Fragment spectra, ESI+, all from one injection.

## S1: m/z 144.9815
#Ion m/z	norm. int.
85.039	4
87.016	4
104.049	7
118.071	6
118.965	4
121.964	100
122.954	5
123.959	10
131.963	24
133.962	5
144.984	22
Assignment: Likely inorganic or metal-containing ion. Elutes at 505 s.

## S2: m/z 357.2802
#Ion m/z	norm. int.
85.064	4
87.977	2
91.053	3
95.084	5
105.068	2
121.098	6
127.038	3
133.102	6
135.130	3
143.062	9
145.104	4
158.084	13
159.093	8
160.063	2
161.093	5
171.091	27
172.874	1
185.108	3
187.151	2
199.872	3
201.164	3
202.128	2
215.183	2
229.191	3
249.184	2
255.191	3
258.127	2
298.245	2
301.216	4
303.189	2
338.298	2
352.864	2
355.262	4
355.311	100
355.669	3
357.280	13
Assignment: Tentative composition C24H37O2+. This scan alone may not settle the call. Some main peaks are unassigned, so the spectrum may be mixed. Elutes at 512 s.

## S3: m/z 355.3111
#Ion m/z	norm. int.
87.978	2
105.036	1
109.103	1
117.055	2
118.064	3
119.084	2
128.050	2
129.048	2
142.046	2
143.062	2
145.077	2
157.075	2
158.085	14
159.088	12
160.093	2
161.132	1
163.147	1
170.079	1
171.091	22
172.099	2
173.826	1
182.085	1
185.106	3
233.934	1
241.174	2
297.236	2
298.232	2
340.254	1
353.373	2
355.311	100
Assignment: Fragment formulas: 171.091 C11H11N2+, 118.064 C8H8N+. Tentative composition C24H39N2+. Elutes at 513 s.
Ranked candidates: 0.15 1-heptyl-4-(1-heptyl-4-pyridinylidene)pyridine, CCCCCCCN1C=CC(=C2C=CN(CCCCCCC)C=C2)C=C1 as [M+H]+; 0.04 1-ethyl-3-phenyl-2-tridecylimidazol-1-ium, CCCCCCCCCCCCCc1n(-c2ccccc2)cc[n+]1CC as [M]+; 0.04 2-dodecyl-1-phenyl-3-propylimidazol-3-ium, CCCCCCCCCCCCc1n(-c2ccccc2)cc[n+]1CCC as [M]+; 0.03 1-methyl-3-phenyl-2-tetradecylimidazol-1-ium, CCCCCCCCCCCCCCc1n(-c2ccccc2)cc[n+]1C as [M]+; 0.74 something else

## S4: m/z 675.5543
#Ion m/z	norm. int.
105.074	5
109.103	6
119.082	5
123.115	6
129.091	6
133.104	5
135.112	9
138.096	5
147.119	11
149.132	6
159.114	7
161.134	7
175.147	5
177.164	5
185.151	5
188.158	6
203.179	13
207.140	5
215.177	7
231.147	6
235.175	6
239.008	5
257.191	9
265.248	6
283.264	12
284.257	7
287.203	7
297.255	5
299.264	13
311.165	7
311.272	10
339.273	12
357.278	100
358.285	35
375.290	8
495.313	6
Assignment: Fragment formulas: 357.278 C24H37O2+, 283.264 C18H35O2+, 203.179 C15H23+. Tentative composition C42H75O6+. Elutes at 514 s.

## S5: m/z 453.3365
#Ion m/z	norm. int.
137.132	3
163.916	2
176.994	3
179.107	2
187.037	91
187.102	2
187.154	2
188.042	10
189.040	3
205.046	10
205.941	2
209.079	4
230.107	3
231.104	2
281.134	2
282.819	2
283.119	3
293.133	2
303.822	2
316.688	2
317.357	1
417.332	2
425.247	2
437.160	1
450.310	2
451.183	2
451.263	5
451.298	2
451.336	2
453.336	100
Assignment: Tentative composition C30H45O3+. This scan alone may not settle the call. Elutes at 526 s.

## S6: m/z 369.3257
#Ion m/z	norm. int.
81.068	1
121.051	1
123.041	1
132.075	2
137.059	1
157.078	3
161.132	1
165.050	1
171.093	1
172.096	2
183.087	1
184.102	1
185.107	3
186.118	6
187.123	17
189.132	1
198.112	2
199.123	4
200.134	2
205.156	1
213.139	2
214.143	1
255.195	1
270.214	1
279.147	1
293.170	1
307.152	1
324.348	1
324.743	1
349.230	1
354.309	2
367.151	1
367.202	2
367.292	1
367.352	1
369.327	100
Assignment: Fragments: 213.139 C14H17N2+, 199.123 C13H15N2+, 187.123 C12H15N2+, 185.107 C12H13N2+, 161.132 C12H17+. Tentative composition C25H41N2+. Elutes at 544 s.

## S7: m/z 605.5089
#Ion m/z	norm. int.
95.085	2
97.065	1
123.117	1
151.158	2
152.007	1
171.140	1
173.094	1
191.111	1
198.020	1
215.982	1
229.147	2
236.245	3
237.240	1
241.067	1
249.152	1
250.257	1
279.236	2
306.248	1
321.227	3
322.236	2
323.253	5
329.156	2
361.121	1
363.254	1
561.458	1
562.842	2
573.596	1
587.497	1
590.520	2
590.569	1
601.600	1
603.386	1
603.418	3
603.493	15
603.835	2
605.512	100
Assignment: Tentative composition C36H70NaO5+. Another ion of the same compound would help confirm this. Elutes at 555 s.

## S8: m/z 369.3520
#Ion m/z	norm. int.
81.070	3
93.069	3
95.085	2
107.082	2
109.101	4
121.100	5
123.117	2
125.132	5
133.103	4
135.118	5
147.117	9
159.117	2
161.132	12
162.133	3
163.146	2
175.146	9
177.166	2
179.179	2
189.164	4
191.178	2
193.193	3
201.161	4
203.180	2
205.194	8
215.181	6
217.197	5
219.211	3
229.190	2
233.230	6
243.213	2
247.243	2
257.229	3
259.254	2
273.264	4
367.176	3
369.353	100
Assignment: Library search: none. No confident formula. By mass alone: 161.132 C12H17+, 147.117 C11H15+, 125.132 C9H17+. Elutes at 556 s.

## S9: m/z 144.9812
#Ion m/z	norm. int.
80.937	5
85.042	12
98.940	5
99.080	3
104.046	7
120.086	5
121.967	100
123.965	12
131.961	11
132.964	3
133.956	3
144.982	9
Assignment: Likely inorganic or metal-containing ion. Elutes at 558 s.

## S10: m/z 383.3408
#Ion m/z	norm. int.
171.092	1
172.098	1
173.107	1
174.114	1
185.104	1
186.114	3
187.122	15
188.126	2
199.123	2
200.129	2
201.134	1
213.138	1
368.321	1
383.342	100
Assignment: Assigned ions: 199.123 C13H15N2+, 187.122 C12H15N2+. Tentative composition C26H43N2+. Elutes at 566 s.

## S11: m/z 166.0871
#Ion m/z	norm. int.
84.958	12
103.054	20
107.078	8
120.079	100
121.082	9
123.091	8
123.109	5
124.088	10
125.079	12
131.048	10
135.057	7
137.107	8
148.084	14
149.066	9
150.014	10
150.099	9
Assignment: Composition C9H12NO2+; not identified further. This scan alone may not settle the call. Elutes at 588 s.

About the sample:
Species: Homo sapiens
Instrument: maXis
Sample: method: reverse phase C18, ESI positive, maXis II; clinical group: healthy; extract: methanol-water (1:1); material: feces
Project: twin study
MassIVE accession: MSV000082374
